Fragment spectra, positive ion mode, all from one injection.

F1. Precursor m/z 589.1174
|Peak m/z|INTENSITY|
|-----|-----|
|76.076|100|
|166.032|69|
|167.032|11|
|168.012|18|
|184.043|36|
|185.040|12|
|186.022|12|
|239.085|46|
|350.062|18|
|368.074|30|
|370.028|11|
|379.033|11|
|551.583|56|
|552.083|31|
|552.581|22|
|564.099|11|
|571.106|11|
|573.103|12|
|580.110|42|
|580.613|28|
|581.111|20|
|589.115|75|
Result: Neutral losses: H2O to 571.106. Fragments with one fitting formula: 76.076 C3H10NO+. tR 10.4 min.

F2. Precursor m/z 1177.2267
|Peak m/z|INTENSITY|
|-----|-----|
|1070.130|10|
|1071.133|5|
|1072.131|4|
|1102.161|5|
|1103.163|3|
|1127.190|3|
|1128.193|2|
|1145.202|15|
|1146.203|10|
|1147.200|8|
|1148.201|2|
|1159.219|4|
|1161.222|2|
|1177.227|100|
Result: Neutral losses: H2O to 1159.219, CH4O to 1145.202. tR 10.4 min.

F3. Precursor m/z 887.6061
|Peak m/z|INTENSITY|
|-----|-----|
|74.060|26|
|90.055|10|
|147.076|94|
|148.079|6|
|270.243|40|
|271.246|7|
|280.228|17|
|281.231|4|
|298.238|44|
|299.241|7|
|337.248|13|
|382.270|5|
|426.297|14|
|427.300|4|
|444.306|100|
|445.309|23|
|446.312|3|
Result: Likely formula C22H41N3O6 ([2M+H]+, ion C44H83N6O12+). Another ion of the same compound would help confirm this. tR 10.4 min.

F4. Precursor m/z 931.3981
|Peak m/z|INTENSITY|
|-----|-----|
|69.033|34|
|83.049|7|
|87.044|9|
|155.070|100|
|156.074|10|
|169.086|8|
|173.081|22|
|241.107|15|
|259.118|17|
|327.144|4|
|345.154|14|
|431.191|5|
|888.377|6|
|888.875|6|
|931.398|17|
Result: Fragments with one fitting formula: 173.081 C8H13O4+, 155.070 C8H11O3+, 69.033 C4H5O+. tR 15.0 min.

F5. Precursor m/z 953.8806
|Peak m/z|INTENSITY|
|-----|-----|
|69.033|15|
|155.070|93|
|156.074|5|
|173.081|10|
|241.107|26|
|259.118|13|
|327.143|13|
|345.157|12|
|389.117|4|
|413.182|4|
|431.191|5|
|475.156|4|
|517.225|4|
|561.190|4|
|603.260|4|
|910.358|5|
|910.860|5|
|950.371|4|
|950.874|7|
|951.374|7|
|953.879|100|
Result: Fragments with one fitting formula: 173.081 C8H13O4+, 155.070 C8H11O3+, 69.033 C4H5O+. tR 15.0 min.

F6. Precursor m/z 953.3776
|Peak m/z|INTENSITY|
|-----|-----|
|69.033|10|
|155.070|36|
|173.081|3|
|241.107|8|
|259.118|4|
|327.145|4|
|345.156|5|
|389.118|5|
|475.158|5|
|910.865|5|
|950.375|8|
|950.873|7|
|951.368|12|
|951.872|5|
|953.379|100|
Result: Fragments with one fitting formula: 173.081 C8H13O4+, 155.070 C8H11O3+, 69.033 C4H5O+. tR 15.1 min.

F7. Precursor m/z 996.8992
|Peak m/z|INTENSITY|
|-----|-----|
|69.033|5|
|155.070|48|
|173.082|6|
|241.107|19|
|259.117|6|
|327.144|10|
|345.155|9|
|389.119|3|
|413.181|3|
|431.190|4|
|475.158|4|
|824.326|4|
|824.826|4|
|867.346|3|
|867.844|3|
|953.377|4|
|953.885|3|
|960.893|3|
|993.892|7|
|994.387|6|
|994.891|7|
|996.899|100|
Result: Fragments with one fitting formula: 173.082 C9H9N4+, 155.070 C8H11O3+, 69.033 C4H5O+. tR 15.3 min.

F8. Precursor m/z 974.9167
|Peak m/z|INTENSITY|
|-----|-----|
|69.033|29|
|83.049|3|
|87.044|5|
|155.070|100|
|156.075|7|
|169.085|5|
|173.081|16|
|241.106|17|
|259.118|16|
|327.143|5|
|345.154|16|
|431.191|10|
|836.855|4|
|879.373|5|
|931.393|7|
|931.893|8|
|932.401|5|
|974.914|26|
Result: Fragments with one fitting formula: 173.081 C8H13O4+, 155.070 C8H11O3+, 69.033 C4H5O+. tR 15.3 min.

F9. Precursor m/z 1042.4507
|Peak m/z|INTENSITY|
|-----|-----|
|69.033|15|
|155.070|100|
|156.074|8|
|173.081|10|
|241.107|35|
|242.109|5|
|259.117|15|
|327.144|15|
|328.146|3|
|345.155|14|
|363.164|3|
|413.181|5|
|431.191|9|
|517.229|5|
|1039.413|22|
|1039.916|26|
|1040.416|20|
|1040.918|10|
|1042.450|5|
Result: Fragments with one fitting formula: 155.070 C8H11O3+, 69.033 C4H5O+. tR 15.4 min.

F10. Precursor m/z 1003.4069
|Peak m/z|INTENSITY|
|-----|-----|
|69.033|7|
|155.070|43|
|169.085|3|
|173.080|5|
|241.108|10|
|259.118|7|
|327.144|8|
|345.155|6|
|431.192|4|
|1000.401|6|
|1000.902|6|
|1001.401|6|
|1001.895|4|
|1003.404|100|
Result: Fragments with one fitting formula: 155.070 C8H11O3+, 69.033 C4H5O+. tR 15.5 min.

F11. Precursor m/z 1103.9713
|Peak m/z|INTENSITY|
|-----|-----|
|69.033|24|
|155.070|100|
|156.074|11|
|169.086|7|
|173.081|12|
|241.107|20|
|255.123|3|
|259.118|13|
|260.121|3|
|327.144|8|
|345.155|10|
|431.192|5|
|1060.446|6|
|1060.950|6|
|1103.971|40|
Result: Fragments with one fitting formula: 173.081 C8H13O4+, 155.070 C8H11O3+, 69.033 C4H5O+. tR 15.9 min.

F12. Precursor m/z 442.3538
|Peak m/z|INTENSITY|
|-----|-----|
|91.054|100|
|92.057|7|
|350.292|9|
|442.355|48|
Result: Fragments with one fitting formula: 91.054 C7H7+. Possible markers: 91.054 (benzyl or tropylium). Ranked ion formulas (unconfirmed): C25H48NO5+ 0.18. tR 19.0 min.

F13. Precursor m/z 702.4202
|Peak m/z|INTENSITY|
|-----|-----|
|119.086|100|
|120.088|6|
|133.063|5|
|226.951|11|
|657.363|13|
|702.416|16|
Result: Neutral losses: C2H7N to 657.363. Fragments with one fitting formula: 119.086 C9H11+. tR 20.2 min.

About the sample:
Sample origin: Burkholderia cenocepacia
MS platform: impact II
Genotype: wild type
Strain: K56-2
Method: positive mode, impact II
Medium: synthetic CF sputum medium (SCFM2)
Project: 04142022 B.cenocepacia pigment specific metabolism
